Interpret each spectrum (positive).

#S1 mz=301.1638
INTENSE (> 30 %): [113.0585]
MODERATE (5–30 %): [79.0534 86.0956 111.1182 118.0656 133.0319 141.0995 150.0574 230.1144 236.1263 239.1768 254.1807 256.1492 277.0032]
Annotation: Low-mass fragments fit 86.0956 C5H12N+, 79.0534 C6H7+. Eluted at 225 s.

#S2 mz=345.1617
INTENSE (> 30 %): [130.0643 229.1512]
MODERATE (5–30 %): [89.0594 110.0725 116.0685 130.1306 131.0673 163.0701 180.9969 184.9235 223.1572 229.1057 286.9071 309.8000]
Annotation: Low-mass fragments fit 130.0643 C9H8N+, 89.0594 C4H9O2+. Eluted at 241 s.

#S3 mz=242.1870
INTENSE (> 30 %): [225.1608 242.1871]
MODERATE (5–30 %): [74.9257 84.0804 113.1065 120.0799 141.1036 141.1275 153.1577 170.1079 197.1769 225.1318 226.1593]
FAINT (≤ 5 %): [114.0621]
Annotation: Low-mass fragments fit 120.0799 C8H10N+, 113.1065 C6H13N2+, 84.0804 C5H10N+. Eluted at 363 s.

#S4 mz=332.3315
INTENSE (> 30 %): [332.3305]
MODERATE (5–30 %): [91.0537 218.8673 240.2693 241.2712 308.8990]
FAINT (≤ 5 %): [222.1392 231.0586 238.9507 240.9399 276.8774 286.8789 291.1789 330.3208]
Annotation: Ion formula probably C23H42N+. Eluted at 601 s.

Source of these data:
Source given for the study: Escherichia coli
Acquired on: maXis 4G
Extract: solid-phase extraction, methanol eluate
Material: culture supernatant
Medium: tryptic soy broth
Data set: AMG Bloom Attack
Repository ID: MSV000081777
